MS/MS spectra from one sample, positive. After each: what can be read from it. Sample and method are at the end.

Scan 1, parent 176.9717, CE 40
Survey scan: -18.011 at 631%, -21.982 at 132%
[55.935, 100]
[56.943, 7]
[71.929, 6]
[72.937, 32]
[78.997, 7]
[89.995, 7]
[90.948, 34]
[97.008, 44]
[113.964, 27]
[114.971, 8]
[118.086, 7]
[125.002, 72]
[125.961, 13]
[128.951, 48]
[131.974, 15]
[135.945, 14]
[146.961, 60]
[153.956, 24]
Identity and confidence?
Likely inorganic or metal-containing ion. Retention time: 5.9 min.

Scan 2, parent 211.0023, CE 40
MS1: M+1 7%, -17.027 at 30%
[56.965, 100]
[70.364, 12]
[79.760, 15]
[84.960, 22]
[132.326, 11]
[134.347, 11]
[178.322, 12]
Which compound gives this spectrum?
Likely inorganic or metal-containing ion. A better scan would help confirm this. Retention time: 6.0 min.

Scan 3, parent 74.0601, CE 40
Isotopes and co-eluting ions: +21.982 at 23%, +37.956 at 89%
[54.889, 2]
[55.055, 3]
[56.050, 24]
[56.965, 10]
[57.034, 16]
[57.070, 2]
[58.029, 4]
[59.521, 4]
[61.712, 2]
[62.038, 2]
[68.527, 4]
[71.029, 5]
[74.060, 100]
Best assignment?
C3H8NO+; most likely C3H7NO as [M+H]+. No structure assigned. Retention time: 5.9 min.
Candidates for C3H7NO [M+H]+, with the chance of each: 0.43 Aminoacetone, CC(=O)CN | 0.04 Propanamide, CCC(N)=O | 0.03 3-Aminopropanal, NCCC=O | 0.50 not listed
Peaks: 74.060 precursor | 58.029 C2H4NO+ (loss of CH4) | 57.034 C3H5O+ (loss of NH3) | 56.050 C3H6N+ (loss of H2O)

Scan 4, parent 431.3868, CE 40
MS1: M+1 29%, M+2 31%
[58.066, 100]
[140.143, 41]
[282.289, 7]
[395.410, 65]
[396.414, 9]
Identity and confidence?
Losses from the precursor: HCl to 395.410. Formula: undetermined. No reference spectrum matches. Retention time: 6.0 min.

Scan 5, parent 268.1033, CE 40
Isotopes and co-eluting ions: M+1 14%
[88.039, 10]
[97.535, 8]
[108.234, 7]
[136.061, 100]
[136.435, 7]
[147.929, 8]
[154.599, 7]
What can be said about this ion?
Tentative composition C10H14N5O4+. Retention time: 5.9 min.
Candidates for C10H13N5O4 [M+H]+, with the chance of each: 0.06 2-(hydroxymethyl)-5-(2-imino-1H-purin-9-yl)oxolane-3,4-diol, N=c1nc2c(c[nH]1)ncn2C1OC(CO)C(O)C1O | 0.04 Adenosine, Nc1ncnc2c1ncn2C1OC(CO)C(O)C1O | 0.90 not listed
Peaks: 136.061 C5H6N5+ | 88.039 C3H6NO2+

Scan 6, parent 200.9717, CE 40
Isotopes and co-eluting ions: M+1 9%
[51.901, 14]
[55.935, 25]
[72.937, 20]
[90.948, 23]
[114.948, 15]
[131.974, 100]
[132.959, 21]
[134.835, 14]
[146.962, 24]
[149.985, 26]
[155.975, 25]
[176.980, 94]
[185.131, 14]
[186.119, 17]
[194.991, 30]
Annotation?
Likely inorganic or metal-containing ion. Retention time: 5.9 min.

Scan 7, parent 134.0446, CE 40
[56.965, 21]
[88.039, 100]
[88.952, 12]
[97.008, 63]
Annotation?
[M+H]+ of C4H7NO4; a weak lead is Aspartic acid, NC(CC(=O)O)C(=O)O or something close to it. Retention time: 5.8 min.
Candidates for C4H7NO4 [M+H]+, with the chance of each: 0.43 Aspartic acid, NC(CC(=O)O)C(=O)O | 0.16 Iminodiacetic acid, O=C(O)CNCC(=O)O | 0.41 not listed
Peaks: 88.039 C3H6NO2+ (loss of CH2O2)

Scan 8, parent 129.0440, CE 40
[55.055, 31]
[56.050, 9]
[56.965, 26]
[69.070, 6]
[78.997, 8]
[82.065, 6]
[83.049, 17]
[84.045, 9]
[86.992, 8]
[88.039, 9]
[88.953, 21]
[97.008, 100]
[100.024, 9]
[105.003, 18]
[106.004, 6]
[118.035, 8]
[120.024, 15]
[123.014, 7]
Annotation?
Formula: undetermined. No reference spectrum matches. The spectrum may be mixed. Retention time: 5.8 min.

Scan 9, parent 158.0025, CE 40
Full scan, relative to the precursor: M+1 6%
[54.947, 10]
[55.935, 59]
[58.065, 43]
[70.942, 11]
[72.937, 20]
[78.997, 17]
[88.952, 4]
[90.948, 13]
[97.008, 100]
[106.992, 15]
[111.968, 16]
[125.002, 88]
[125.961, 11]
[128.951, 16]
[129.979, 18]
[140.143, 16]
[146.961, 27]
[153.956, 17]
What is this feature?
Likely inorganic or metal-containing ion. A better scan would help confirm this. Retention time: 6.0 min.

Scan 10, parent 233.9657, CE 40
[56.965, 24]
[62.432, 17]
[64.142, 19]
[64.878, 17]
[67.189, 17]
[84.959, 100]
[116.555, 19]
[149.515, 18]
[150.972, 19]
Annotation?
Likely inorganic or metal-containing ion. A better scan would help confirm this. Retention time: 6.0 min.

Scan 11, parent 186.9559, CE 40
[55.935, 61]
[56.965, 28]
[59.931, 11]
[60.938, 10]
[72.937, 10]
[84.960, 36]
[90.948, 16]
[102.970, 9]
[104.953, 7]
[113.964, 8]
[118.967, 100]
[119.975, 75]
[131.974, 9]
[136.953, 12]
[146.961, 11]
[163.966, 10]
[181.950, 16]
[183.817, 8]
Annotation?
Likely inorganic or metal-containing ion. The spectrum may be mixed. Retention time: 5.9 min.

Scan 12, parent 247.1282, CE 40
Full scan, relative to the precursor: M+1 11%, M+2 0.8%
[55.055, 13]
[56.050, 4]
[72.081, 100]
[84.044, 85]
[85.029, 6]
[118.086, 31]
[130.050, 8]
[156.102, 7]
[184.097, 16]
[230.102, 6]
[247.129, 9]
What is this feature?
Likely gamma-glutamylvaline, CC(C)C(NC(=O)CCC(N)C(=O)O)C(=O)O (C10H18N2O5, [M+H]+). Class: Carboxylic acids and derivatives. Retention time: 5.9 min.
Candidates for C10H18N2O5 [M+H]+, with the chance of each: 0.71 gamma-glutamylvaline, CC(C)C(NC(=O)CCC(N)C(=O)O)C(=O)O | 0.04 2-amino-5-[[(1S)-1-carboxybutyl]amino]-5-oxopentanoic acid, CCCC(NC(=O)CCC(N)C(=O)O)C(=O)O | 0.25 not listed
Peaks: 247.129 precursor | 230.102 C10H16NO5+ (loss of NH3) | 184.097 C9H14NO3+ (loss of CH5NO2) | 156.102 C8H14NO2+ (loss of C2H5NO3) | 130.050 C5H8NO3+ from *C(=O)CCC(N)C(=O)O | 118.086 C5H12NO2+ from *NC(C(=O)O)C(C)C | 85.029 C4H5O2+ | 84.044 C4H6NO+ | 72.081 C4H10N+ valine immonium | 55.055 C4H7+

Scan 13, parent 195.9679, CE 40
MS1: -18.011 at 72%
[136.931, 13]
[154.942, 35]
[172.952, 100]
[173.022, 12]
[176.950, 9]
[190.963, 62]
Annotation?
Likely inorganic or metal-containing ion. Retention time: 5.8 min.

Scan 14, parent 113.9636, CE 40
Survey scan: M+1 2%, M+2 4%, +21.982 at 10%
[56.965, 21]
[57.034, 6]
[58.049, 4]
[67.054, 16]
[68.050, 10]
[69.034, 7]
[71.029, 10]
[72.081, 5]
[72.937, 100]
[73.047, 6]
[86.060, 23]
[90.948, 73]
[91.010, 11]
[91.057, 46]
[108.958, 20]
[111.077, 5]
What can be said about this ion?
Likely iron adduct ion: FeC2H4NO+. Retention time: 5.9 min.

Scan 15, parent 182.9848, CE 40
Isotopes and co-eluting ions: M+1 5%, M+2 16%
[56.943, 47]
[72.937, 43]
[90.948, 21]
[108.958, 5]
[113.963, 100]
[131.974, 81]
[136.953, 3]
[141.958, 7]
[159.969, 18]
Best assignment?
Likely inorganic or metal-containing ion. Retention time: 5.8 min.

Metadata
Organism or sample type: Canis lupus familiaris
Acquired on: Thermo Q Exactive Orbitrap
Material: serum
Sample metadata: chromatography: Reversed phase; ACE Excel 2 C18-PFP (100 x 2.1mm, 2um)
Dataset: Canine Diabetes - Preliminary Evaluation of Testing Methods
